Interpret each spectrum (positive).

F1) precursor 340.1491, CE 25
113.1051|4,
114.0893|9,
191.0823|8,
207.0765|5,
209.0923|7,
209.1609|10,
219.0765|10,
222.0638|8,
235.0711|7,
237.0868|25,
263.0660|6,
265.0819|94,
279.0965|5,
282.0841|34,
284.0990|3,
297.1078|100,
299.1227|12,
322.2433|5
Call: Tentative composition C15H27KNO5+. Another ion of the same compound would help confirm this. The spectrum may be mixed. Elutes at 341 s.
Peak assignments: 299.1227: C13H24KO5+; 297.1078: C13H22KO5+; 279.0965: C13H20KO4+; 265.0819: C12H18KO4+; 263.0660: C12H16KO4+; 237.0868: C11H18KO3+; 235.0711: C11H16KO3+; 219.0765: C11H16KO2+; 209.0923: C10H18KO2+; 207.0765: C10H16KO2+; 191.0823: C10H16KO+

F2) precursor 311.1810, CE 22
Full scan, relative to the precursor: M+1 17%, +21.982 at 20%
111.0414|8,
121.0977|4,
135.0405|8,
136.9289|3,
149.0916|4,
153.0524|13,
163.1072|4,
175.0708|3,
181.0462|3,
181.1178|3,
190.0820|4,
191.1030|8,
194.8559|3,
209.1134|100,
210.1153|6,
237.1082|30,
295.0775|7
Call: Tentative composition C17H27O5+. The call may need more than this one scan. Much of the strong signal is not assigned to this ion. Elutes at 342 s.

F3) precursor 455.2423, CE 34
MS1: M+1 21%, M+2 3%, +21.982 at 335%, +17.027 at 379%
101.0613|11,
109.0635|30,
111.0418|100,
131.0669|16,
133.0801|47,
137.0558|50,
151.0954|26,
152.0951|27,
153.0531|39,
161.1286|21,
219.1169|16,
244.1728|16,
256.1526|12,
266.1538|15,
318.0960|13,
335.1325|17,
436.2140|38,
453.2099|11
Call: No formula scored well. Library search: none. Elutes at 347 s.

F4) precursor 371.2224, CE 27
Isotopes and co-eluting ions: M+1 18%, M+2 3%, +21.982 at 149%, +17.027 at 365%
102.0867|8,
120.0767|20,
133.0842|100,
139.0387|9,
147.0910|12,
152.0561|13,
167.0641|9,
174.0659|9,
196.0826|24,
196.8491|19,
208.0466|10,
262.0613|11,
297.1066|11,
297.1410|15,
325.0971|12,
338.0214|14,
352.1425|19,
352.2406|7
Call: Tentative composition C16H35O9+. A better scan would help confirm this. Elutes at 351 s.

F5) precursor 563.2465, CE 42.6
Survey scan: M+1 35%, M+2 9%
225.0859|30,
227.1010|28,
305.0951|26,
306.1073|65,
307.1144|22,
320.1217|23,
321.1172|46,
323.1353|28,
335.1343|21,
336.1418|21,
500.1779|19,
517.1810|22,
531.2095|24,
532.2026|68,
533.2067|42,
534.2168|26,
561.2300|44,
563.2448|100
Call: Losses from the precursor: CH5N to 532.2026. Ranked ion formulas (unconfirmed): C30H35N4O7+ (94% of fragment height). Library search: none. Elutes at 358 s.

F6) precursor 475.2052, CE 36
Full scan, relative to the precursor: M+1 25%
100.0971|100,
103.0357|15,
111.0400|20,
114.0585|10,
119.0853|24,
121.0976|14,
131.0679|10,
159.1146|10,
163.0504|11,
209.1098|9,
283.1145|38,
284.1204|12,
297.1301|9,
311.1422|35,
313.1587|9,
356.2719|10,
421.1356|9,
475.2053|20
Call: Fragments with one fitting formula: 159.1146 C12H15+, 119.0853 C9H11+. No formula scored well. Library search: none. Elutes at 361 s.

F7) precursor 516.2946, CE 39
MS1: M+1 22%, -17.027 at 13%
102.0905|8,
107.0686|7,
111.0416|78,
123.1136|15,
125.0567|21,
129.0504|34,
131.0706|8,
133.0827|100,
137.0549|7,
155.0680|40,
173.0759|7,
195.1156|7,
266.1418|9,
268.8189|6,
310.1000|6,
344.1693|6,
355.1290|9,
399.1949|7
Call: Fragments with one fitting formula: 107.0686 C4H11O3+. No formula scored well. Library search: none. Elutes at 363 s.

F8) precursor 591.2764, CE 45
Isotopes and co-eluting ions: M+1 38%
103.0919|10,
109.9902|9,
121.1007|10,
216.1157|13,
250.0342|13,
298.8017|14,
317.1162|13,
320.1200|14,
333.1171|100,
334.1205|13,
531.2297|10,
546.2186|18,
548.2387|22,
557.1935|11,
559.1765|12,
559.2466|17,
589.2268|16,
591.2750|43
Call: Losses from the precursor: C2H7N to 546.2186. Fragments with one fitting formula: 121.1007 C9H13+. No formula scored well. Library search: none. Elutes at 365 s.

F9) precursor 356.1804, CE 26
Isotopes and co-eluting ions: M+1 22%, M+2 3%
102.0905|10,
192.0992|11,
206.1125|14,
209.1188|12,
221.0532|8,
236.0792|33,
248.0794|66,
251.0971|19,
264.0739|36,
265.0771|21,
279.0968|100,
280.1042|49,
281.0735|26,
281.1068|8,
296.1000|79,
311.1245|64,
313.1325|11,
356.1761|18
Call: Ranked ion formulas (unconfirmed): C14H31NO7P+ (55% of fragment height). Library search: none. Elutes at 370 s.

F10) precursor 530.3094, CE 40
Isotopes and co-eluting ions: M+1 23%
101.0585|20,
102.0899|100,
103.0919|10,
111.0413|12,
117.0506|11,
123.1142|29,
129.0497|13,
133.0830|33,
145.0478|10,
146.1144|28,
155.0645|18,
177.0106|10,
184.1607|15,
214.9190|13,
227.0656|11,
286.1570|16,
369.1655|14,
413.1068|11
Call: No formula scored well. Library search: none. Elutes at 373 s.

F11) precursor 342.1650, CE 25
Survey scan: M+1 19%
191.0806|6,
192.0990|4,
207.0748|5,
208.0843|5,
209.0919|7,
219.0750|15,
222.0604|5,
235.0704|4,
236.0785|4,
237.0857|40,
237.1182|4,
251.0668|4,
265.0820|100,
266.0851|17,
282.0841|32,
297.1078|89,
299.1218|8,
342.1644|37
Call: Losses from the precursor: C2H7N to 297.1078. Ranked ion formulas (unconfirmed): C13H29NO7P+ (71% of fragment height). If C13H29NO7P+: main product ions: 299.1218 C11H24O7P+, 297.1078 C11H22O7P+, 265.0820 C10H18O6P+, 237.0857 C9H18O5P+, 209.0919 C8H18O4P+, 191.0806 C8H16O3P+. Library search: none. Elutes at 377 s.

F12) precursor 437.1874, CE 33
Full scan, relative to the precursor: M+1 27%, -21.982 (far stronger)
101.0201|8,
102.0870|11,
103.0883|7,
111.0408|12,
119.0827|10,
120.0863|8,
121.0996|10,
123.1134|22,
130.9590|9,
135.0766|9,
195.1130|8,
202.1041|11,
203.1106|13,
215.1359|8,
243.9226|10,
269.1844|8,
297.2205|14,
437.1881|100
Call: Fragments with one fitting formula: 121.0996 C9H13+. No formula scored well. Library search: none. Elutes at 396 s.

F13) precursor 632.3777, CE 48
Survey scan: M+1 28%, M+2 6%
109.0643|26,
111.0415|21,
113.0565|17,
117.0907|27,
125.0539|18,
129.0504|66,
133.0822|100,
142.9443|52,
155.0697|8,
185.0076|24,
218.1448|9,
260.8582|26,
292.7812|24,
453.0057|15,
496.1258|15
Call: Fragments with one fitting formula: 155.0697 C8H11O3+, 117.0907 C6H13O2+, 109.0643 C7H9O+. No formula scored well. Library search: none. Elutes at 399 s.

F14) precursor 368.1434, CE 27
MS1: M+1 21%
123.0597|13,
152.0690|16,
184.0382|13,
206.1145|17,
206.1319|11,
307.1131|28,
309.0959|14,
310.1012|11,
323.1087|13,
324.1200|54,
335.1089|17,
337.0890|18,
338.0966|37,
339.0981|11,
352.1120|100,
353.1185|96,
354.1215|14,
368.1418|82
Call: Ranked ion formulas (unconfirmed): C17H26N3O2S2+ (85% of fragment height). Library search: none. Elutes at 405 s.

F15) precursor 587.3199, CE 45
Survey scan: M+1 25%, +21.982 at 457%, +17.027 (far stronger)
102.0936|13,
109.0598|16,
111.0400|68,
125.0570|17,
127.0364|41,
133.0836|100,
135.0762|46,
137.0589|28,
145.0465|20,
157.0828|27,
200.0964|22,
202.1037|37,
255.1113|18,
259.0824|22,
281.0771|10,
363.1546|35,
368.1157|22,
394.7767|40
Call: No formula scored well. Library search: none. Elutes at 409 s.

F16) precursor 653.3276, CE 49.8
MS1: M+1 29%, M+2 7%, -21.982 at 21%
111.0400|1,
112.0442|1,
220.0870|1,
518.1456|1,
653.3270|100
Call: Tentative composition C28H54NaO15+. Another ion of the same compound would help confirm this. Elutes at 412 s.

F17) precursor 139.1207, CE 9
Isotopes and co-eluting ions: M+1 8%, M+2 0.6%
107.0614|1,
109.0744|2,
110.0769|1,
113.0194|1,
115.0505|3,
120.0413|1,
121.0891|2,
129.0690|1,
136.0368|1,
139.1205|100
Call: Fragments with one fitting formula: 109.0744 C6H9N2+. No formula scored well. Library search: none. Elutes at 420 s.

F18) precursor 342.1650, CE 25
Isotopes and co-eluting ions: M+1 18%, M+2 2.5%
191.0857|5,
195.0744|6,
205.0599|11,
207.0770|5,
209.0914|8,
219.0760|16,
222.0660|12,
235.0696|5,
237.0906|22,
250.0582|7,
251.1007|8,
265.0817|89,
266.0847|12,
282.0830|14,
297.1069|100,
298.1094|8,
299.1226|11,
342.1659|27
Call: Losses from the precursor: C2H7N to 297.1069. Ranked ion formulas (unconfirmed): C13H29NO7P+ (51% of fragment height). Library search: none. Elutes at 439 s.

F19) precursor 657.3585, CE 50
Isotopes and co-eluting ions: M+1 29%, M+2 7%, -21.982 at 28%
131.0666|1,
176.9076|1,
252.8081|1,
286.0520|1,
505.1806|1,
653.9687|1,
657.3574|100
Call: Tentative composition C28H58NaO15+. Another ion of the same compound would help confirm this. Elutes at 442 s.

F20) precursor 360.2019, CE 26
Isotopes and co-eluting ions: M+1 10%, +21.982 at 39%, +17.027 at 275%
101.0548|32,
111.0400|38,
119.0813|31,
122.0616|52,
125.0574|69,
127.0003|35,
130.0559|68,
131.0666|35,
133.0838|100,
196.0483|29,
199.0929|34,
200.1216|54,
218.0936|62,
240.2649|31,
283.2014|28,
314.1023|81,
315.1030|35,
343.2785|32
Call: Reads as multiply charged ion. Another ion of the same compound would help confirm this. Elutes at 447 s.

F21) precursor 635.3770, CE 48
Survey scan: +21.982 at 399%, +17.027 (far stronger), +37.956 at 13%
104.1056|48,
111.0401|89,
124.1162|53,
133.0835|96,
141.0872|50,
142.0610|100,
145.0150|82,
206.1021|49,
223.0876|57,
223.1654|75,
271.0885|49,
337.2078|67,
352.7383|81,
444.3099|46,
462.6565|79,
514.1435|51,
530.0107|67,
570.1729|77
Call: Tentative composition C28H59O15+. A better scan would help confirm this. Much of the strong signal is not assigned to this ion. Elutes at 448 s.

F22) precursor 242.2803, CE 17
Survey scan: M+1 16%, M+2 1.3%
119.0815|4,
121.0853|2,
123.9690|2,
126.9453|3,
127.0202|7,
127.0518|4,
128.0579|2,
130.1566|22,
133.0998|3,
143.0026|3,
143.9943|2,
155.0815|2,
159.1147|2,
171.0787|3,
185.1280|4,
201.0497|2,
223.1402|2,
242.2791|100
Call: No formula scored well. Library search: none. Elutes at 452 s.

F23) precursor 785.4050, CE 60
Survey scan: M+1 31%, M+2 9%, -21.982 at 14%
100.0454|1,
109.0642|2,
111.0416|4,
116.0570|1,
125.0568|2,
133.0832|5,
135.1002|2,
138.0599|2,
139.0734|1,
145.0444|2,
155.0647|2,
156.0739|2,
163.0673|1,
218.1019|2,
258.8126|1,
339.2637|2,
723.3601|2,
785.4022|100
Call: Fragments with one fitting formula: 135.1002 C6H15O3+, 109.0642 C7H9O+. No formula scored well. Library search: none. Elutes at 452 s.

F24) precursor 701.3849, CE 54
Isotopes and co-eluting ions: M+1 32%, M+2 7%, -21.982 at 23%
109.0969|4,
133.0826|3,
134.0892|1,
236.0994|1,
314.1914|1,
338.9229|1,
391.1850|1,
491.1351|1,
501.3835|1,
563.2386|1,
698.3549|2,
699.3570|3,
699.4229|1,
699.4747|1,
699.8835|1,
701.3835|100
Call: Tentative composition C30H62NaO16+. Another ion of the same compound would help confirm this. Elutes at 457 s.

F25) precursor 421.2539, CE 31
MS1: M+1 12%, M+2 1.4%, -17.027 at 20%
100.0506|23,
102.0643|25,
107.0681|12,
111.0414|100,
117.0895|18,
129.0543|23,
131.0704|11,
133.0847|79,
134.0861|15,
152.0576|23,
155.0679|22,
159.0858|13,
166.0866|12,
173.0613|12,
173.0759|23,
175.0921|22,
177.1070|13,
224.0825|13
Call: Reads as multiply charged ion. Another ion of the same compound would help confirm this. Elutes at 462 s.

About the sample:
Species: Homo sapiens
Mass spectrometer: Agilent 6550 QTOF
Method: RPLC positive mode
Clinical group: unexplained infertility
Material: follicular fluid
Run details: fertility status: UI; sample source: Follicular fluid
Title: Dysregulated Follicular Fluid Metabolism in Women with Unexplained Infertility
